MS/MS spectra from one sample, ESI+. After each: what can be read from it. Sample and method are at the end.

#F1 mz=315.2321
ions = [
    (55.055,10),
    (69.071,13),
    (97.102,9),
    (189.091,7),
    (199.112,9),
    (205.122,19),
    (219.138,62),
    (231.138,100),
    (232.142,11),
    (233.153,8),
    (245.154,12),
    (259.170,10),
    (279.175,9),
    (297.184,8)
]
Fragments with one fitting formula: 97.102 C7H13+, 69.071 C5H9+, 55.055 C4H7+. No formula scored well. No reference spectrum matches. Observed at 6.5 min.

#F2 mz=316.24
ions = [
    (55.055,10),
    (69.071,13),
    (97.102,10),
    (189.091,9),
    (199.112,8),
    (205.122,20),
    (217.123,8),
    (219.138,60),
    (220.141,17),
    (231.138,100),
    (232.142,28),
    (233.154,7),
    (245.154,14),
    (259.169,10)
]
Fragments with one fitting formula: 97.102 C7H13+, 69.071 C5H9+, 55.055 C4H7+. No formula scored well. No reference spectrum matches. Observed at 6.5 min.

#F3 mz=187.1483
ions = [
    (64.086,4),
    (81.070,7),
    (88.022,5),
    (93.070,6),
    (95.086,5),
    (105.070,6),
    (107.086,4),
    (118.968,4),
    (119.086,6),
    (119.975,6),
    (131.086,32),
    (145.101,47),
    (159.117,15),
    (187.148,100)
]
Fragments with one fitting formula: 131.086 C10H11+, 119.086 C9H11+, 107.086 C8H11+, 105.070 C8H9+, 95.086 C7H11+, 93.070 C7H9+, 81.070 C6H9+. No formula scored well. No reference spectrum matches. Observed at 6.5 min.

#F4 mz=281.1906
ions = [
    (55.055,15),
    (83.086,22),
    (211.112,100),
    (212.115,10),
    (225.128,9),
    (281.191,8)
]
Fragments with one fitting formula: 83.086 C6H11+, 55.055 C4H7+. No formula scored well. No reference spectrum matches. Observed at 6.6 min.

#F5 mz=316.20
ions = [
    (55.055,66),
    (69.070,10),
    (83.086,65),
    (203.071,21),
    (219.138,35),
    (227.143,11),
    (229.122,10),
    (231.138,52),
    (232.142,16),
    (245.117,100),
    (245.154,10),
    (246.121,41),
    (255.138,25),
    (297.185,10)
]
Probably not a sample metabolite as such: calcium adduct ion, CaC12H33N2O3Na+. Observed at 6.6 min.

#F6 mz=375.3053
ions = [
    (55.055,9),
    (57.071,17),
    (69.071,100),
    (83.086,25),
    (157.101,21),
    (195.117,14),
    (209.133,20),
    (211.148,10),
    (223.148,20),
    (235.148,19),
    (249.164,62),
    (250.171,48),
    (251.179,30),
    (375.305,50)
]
Fragments with one fitting formula: 157.101 C12H13+, 83.086 C6H11+, 69.071 C5H9+, 57.071 C4H9+, 55.055 C4H7+. No formula scored well. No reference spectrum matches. Observed at 6.6 min.

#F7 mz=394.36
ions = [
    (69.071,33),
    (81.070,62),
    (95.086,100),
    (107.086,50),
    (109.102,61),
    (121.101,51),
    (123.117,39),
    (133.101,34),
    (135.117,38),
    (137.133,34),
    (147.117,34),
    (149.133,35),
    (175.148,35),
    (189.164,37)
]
Fragments with one fitting formula: 149.133 C11H17+, 137.133 C10H17+, 109.102 C8H13+, 107.086 C8H11+, 95.086 C7H11+, 81.070 C6H9+, 69.071 C5H9+. No formula scored well. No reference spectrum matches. Observed at 6.6 min.

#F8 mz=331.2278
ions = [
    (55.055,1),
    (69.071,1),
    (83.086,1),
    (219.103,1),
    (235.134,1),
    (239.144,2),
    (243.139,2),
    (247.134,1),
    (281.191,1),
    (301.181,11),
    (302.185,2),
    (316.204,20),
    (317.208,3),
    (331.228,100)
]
Fragments with one fitting formula: 83.086 C6H11+. No formula scored well. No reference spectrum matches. Observed at 6.6 min.

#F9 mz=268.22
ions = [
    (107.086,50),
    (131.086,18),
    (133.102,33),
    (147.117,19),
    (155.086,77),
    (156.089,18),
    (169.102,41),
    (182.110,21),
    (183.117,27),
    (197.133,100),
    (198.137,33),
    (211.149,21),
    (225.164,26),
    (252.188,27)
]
No formula scored well. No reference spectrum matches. Observed at 6.6 min.

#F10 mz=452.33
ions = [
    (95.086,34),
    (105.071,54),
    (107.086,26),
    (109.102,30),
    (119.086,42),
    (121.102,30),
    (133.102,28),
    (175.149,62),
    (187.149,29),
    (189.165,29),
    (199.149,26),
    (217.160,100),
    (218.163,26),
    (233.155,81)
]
Fragments with one fitting formula: 119.086 C9H11+, 109.102 C8H13+, 107.086 C8H11+, 105.071 C8H9+, 95.086 C7H11+. No formula scored well. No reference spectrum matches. Observed at 6.7 min.

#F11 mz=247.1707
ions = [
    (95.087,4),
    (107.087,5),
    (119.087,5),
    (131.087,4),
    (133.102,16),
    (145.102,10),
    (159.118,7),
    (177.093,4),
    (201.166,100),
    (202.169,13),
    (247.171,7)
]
No formula scored well. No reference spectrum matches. Observed at 6.7 min.

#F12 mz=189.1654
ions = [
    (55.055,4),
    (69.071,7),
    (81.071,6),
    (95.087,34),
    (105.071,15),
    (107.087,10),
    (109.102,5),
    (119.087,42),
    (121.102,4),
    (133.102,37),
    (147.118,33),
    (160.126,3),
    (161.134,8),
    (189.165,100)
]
Possibly a dimer of the ion at 95.087. Fragments with one fitting formula: 119.087 C9H11+. No formula scored well. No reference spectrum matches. Observed at 6.7 min.

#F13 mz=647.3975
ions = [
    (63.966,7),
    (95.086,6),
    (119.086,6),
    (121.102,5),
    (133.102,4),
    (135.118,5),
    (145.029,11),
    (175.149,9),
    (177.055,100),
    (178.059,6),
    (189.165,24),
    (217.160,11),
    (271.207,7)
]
Fragments with one fitting formula: 119.086 C9H11+, 95.086 C7H11+. No formula scored well. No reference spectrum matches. Observed at 6.7 min.

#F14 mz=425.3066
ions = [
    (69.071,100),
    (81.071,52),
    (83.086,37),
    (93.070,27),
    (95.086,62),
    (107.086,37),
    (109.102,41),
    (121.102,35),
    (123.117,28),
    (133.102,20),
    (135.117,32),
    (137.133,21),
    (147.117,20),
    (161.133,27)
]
Fragments with one fitting formula: 161.133 C12H17+, 109.102 C8H13+, 107.086 C8H11+, 95.086 C7H11+, 93.070 C7H9+, 83.086 C6H11+, 81.071 C6H9+, 69.071 C5H9+. No formula scored well. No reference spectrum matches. Observed at 6.7 min.

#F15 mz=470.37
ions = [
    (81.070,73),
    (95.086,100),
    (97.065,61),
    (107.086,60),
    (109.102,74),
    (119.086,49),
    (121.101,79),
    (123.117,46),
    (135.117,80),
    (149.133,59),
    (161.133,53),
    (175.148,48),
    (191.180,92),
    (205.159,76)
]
Ion C31H49O3+, likely [M+H]+ of C31H48O3; structure open. Likely class: Prenol lipids. What was isolated is the M+1 isotope of that ion. Observed at 6.8 min.

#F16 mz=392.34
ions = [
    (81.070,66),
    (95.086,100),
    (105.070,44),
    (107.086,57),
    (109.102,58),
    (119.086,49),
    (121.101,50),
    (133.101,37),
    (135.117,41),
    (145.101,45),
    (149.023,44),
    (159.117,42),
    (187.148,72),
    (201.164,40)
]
Fragments with one fitting formula: 119.086 C9H11+, 109.102 C8H13+, 107.086 C8H11+, 105.070 C8H9+, 95.086 C7H11+, 81.070 C6H9+. No formula scored well. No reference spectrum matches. Observed at 6.8 min.

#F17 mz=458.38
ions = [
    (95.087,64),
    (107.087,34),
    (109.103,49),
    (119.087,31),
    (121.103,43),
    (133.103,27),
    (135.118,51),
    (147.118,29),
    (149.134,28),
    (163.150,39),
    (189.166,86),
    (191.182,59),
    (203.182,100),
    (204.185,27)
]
No formula scored well. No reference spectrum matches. Observed at 6.8 min.

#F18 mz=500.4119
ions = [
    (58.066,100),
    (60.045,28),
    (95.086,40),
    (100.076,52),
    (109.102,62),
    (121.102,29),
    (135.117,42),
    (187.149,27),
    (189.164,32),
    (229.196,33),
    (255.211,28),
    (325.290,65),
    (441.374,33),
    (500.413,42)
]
Fragments with one fitting formula: 109.102 C8H13+, 100.076 C5H10NO+, 95.086 C7H11+, 60.045 C2H6NO+, 58.066 C3H8N+. No formula scored well. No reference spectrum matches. Observed at 6.9 min.

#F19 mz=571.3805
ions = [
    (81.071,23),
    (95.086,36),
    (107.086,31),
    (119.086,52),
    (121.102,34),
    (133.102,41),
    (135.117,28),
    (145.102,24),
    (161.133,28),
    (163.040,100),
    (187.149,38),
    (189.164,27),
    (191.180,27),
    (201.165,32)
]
Fragments with one fitting formula: 161.133 C12H17+, 119.086 C9H11+, 107.086 C8H11+, 95.086 C7H11+, 81.071 C6H9+. No formula scored well. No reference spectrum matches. Observed at 6.9 min.

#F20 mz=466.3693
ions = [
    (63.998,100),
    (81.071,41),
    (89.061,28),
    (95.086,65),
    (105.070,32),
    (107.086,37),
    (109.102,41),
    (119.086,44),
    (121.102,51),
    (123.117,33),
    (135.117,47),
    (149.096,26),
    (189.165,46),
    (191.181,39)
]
Fragments with one fitting formula: 119.086 C9H11+, 109.102 C8H13+, 107.086 C8H11+, 105.070 C8H9+, 95.086 C7H11+, 89.061 C4H9O2+, 81.071 C6H9+. No formula scored well. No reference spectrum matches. Observed at 6.9 min.

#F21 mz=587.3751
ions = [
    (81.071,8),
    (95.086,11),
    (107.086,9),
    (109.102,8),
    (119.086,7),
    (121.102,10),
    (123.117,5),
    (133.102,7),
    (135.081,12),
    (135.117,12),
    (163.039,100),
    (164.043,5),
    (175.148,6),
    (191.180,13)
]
Fragments with one fitting formula: 119.086 C9H11+, 109.102 C8H13+, 107.086 C8H11+, 95.086 C7H11+, 81.071 C6H9+. No formula scored well. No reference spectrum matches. Observed at 6.9 min.

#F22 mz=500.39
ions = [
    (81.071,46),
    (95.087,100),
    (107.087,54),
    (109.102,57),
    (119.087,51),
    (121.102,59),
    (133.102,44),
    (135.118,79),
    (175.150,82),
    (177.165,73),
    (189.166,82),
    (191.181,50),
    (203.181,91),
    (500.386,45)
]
Fragments with one fitting formula: 119.087 C9H11+. No formula scored well. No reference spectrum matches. Observed at 6.9 min.

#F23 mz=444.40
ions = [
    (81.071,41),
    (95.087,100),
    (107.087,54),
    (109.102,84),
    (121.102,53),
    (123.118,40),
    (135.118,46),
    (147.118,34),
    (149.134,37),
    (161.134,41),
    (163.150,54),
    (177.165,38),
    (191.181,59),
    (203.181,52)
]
No formula scored well. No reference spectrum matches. Observed at 6.9 min.

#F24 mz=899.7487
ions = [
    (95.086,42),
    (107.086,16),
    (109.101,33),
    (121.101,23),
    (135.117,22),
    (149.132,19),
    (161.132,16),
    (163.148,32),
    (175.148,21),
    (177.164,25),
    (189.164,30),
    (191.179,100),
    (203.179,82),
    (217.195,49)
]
Fragments with one fitting formula: 163.148 C12H19+, 161.132 C12H17+, 149.132 C11H17+, 109.101 C8H13+, 107.086 C8H11+, 95.086 C7H11+. No formula scored well. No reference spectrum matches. Observed at 7.0 min.

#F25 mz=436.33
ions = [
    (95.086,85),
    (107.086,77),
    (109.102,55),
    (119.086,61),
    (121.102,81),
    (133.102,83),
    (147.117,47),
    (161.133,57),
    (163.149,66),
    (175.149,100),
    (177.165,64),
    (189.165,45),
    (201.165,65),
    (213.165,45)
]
Fragments with one fitting formula: 163.149 C12H19+, 161.133 C12H17+, 119.086 C9H11+, 109.102 C8H13+, 107.086 C8H11+, 95.086 C7H11+. No formula scored well. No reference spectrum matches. Observed at 7.0 min.

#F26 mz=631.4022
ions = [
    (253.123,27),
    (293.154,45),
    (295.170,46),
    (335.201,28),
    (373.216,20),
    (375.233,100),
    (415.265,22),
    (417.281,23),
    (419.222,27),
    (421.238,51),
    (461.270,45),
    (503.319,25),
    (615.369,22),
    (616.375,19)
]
No formula scored well. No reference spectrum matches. Observed at 7.1 min.

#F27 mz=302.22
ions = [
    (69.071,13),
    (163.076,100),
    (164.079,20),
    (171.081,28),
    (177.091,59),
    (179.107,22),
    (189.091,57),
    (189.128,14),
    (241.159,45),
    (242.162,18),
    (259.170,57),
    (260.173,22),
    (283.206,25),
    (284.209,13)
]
Fragments with one fitting formula: 69.071 C5H9+. No formula scored well. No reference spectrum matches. Observed at 7.1 min.

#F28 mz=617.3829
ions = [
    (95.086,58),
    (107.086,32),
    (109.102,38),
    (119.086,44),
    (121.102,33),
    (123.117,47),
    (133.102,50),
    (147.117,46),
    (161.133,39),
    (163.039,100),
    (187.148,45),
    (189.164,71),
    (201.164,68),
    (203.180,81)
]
Fragments with one fitting formula: 161.133 C12H17+, 119.086 C9H11+, 109.102 C8H13+, 107.086 C8H11+, 95.086 C7H11+. No formula scored well. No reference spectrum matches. Observed at 7.1 min.

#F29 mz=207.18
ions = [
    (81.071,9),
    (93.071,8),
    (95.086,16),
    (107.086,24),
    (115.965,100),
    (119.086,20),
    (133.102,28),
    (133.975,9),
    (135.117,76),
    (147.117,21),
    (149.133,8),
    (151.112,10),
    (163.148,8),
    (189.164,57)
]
No formula scored well. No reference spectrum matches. Observed at 7.1 min.

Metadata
Source: Euphorbiaceae
MS platform: Q-Exactive Plus
Preparation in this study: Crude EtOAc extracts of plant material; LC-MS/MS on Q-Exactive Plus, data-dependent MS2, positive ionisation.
Extract: ethyl acetate
Material: plant crude extract
Method: Q-Exactive Plus, ddMS2, positive mode
Setting: New Caledonia
Study: New Caledonian Euphorbiaceae part2
Repository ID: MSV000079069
